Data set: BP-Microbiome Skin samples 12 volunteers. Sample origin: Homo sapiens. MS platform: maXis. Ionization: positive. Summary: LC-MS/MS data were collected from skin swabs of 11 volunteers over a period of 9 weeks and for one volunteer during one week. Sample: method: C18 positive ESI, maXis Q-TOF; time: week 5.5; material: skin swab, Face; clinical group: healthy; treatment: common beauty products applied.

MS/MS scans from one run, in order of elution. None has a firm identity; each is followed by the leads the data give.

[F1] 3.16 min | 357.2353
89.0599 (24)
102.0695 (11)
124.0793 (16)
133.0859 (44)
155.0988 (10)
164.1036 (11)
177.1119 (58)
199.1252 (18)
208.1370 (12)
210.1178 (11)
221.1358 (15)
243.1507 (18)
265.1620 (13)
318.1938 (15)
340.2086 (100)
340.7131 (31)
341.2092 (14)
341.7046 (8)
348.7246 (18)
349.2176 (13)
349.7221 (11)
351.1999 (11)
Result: Ranked ion formulas (unconfirmed): C18H33N2O5+ 0.34. Losses from the precursor: NH3 to 340.2086. Fragments with one fitting formula: 89.0599 C4H9O2+.

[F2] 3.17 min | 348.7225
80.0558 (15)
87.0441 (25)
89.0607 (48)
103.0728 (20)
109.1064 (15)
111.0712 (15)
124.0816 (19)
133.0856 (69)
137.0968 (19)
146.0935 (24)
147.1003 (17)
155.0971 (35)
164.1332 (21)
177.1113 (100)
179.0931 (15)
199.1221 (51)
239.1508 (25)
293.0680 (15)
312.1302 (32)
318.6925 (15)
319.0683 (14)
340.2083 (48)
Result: Fragments with one fitting formula: 89.0607 C4H9O2+, 87.0441 C4H7O2+.

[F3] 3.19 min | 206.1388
97.1014 (13) = C7H13+
99.1115 (5)
122.0571 (3)
125.0959 (21) = C8H13O+ loss of CH7NO3
135.0839 (9)
143.1085 (7)
145.0580 (9)
149.0961 (6)
165.0284 (6)
171.0375 (4)
171.1025 (30) = C9H15O3+ loss of H2O + NH3
171.1675 (3)
172.0999 (7)
172.1495 (8)
181.0971 (8)
189.1120 (100) = C9H17O4+ loss of NH3
190.1134 (15)
192.0387 (2)
194.7813 (3)
206.1371 (13) = precursor
Result: Likely Azelaic acid, O=C(O)CCCCCCCC(=O)O (C9H16O4, [M+NH4]+). A better scan would help confirm this.
Structure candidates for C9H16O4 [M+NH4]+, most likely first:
  Azelaic acid, O=C(O)CCCCCCCC(=O)O: 0.84
  other: 0.16

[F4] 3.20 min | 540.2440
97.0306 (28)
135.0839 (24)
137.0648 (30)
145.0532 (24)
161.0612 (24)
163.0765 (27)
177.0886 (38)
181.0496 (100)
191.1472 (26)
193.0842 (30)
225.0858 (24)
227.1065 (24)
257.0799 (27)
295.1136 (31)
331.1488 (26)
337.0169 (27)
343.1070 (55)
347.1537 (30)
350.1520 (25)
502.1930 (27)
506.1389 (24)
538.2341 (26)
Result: Ion formula probably C26H38NO11+.

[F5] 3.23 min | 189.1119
85.0292 (7) = C4H5O2+
97.1008 (20) = C7H13+ loss of C2H4O4
98.1026 (6)
107.0899 (7)
125.0964 (42) = C8H13O+ loss of CH2O2 + H2O
126.1003 (4)
133.0581 (7)
135.0768 (8)
143.1094 (10)
143.9991 (6)
145.1009 (3)
146.9386 (6)
153.0910 (9) = C9H13O2+ loss of 2 H2O
155.1023 (5)
157.1690 (4)
162.0057 (5)
167.0647 (4)
171.1012 (32) = C9H15O3+ loss of H2O
172.1467 (5)
189.1117 (100) = precursor
Result: Likely formula C9H16O4 ([M+H]+, ion C9H17O4+). A better scan would help confirm this.
Structure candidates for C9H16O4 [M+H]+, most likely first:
  Azelaic acid, O=C(O)CCCCCCCC(=O)O: 0.36
  other: 0.64

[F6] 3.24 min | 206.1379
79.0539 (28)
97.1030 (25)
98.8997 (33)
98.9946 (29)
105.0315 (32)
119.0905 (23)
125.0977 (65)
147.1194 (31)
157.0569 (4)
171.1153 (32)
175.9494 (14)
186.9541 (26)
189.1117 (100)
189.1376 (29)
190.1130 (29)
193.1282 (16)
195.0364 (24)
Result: Composition C9H20NO4+; not identified further. Much of the strong signal is not assigned to this ion.

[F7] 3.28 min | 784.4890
87.0413 (10)
133.0851 (62) = C6H13O3+
139.0520 (9)
175.0936 (8)
177.1074 (33)
230.1514 (9)
239.1403 (8)
246.1385 (8)
248.0759 (8) = C9H14NO7+
263.0974 (9)
265.1781 (8) = C16H25O3+
309.1905 (11) = C14H29O7+
345.1194 (7) = C15H21O9+
388.1834 (9) = C14H30NO11+
413.0893 (7)
451.2748 (11)
638.2576 (9)
732.1669 (7)
767.4620 (29) = C34H71O18+ loss of NH3
768.4537 (18) = C33H70NO18+ loss of CH4
769.4609 (15)
784.4877 (100) = precursor
Result: Ion formula probably C34H74NO18+. A better scan would help confirm this.

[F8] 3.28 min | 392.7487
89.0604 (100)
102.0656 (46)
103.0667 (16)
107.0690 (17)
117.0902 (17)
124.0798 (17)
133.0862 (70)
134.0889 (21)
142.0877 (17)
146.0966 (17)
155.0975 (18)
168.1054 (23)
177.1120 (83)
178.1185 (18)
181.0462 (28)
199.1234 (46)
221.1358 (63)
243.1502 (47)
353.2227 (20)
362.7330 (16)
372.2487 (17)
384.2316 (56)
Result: Fragments with one fitting formula: 146.0966 C10H12N+, 107.0690 C4H11O3+, 89.0604 C4H9O2+.

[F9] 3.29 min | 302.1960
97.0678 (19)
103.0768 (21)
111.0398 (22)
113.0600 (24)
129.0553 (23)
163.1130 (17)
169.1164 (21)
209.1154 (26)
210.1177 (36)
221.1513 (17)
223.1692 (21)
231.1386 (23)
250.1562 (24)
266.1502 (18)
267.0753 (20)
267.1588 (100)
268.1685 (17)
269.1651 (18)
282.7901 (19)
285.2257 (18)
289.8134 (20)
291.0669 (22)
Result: Ion formula probably C15H28NO5+. Much of the strong signal is not assigned to this ion.

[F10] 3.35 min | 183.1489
95.0455 (9)
97.9718 (10)
100.0738 (11)
101.0765 (8)
113.9622 (8)
131.9737 (8)
133.9772 (14)
140.0596 (6)
141.9640 (13)
151.0713 (14)
156.0771 (5)
156.1384 (100) = C9H18NO+ loss of HCN
157.1425 (19)
159.9673 (10)
166.1002 (12)
175.0596 (8)
177.9807 (8)
183.1497 (71) = precursor
Result: Likely formula C10H18N2O ([M+H]+, ion C10H19N2O+). A better scan would help confirm this.

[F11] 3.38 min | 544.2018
153.0510 (22)
181.0498 (100) = C9H9O4+
182.0584 (10) = C12H8NO+
182.1259 (12)
185.0824 (16)
187.1011 (14)
199.0563 (15)
207.1086 (11)
215.1033 (10)
219.1015 (10) = C13H15O3+
243.1194 (13)
244.1217 (12)
259.1591 (13)
275.0909 (10) = C15H15O5+
328.0594 (12)
333.0725 (10)
335.1838 (22) = C19H27O5+
337.1030 (18)
343.1002 (61) = C15H19O9+
344.1028 (22)
515.3038 (10)
528.1813 (23)
Result: Likely formula C24H30O13 ([M+NH4]+, ion C24H34NO13+). A better scan would help confirm this.
Structure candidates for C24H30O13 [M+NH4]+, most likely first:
  COc1cc(C(=O)OCC2OC(Oc3cc(OC)c(OC)c(OC)c3)C(O)C(O)C2O)cc(OC)c1O: 0.17
  other: 0.83

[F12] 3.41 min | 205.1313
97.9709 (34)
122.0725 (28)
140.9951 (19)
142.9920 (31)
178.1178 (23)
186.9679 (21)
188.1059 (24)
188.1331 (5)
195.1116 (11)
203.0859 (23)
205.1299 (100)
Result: Ion formula probably C10H18N2NaO+. A better scan would help confirm this.

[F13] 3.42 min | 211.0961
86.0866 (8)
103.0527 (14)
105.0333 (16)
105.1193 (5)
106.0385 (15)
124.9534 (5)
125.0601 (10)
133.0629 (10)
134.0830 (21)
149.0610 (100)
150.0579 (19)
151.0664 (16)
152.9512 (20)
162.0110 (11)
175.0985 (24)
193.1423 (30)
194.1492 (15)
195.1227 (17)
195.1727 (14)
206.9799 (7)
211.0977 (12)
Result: Composition C11H15O4+; not identified further. A better scan would help confirm this. Much of the strong signal is not assigned to this ion.

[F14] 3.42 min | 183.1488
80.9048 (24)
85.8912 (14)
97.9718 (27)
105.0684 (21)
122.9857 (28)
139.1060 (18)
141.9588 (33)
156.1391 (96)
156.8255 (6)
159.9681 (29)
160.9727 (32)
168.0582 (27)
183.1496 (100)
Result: Composition C10H19N2O+; not identified further. A better scan would help confirm this.

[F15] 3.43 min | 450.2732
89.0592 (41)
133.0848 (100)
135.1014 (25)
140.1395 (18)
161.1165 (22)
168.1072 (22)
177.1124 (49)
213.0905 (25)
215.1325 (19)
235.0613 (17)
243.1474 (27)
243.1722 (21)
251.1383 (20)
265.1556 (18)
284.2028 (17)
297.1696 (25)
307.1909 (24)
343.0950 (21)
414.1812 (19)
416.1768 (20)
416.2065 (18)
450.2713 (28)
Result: Fragments with one fitting formula: 135.1014 C6H15O3+, 89.0592 C4H9O2+.

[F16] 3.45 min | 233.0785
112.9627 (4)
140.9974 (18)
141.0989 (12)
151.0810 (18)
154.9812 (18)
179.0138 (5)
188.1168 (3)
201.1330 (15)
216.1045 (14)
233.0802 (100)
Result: Ion formula probably C11H14NaO4+. Another ion of the same compound would help confirm this.

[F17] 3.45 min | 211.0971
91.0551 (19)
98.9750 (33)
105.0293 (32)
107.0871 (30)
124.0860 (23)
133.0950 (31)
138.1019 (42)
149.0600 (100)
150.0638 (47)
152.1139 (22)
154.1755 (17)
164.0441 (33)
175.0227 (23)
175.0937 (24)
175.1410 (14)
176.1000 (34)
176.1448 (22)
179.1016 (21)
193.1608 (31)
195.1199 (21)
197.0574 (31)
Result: Composition C11H15O4+; not identified further. A better scan would help confirm this. Much of the strong signal is not assigned to this ion.

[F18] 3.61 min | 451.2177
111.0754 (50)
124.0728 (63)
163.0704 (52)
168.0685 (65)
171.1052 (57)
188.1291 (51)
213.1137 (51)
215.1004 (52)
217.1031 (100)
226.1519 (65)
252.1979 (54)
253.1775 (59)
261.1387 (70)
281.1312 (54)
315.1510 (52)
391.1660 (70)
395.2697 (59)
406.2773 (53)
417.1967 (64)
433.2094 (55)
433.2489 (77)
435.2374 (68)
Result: Composition C20H35O11+; not identified further. A better scan would help confirm this. Much of the strong signal is not assigned to this ion.

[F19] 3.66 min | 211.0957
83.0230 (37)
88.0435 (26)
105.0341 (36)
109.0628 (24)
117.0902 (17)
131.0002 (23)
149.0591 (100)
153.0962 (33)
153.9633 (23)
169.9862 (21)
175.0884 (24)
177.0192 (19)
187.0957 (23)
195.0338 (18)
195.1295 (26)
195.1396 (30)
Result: Ion formula probably C11H15O4+. A better scan would help confirm this. Much of the strong signal is not assigned to this ion.

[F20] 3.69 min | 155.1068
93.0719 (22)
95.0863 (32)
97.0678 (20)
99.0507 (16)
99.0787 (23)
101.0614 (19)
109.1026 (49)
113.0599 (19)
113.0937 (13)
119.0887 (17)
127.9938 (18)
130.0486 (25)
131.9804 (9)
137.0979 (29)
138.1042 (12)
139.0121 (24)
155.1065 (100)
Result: Composition C9H15O2+; not identified further. Possibly formed in the source.

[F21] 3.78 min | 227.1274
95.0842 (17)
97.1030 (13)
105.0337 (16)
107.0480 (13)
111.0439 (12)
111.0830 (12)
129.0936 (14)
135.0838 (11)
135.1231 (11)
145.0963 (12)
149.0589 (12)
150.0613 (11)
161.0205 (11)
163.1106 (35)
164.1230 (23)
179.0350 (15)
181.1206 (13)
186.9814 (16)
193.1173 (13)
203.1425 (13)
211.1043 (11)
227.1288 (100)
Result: Composition C12H19O4+; not identified further.

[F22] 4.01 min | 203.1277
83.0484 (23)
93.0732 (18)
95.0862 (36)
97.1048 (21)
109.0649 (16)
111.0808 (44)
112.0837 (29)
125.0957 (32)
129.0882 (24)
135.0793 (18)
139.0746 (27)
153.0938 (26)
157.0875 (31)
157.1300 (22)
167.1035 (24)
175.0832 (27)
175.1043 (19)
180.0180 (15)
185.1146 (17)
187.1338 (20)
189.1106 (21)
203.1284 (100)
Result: Ion formula probably C10H19O4+.
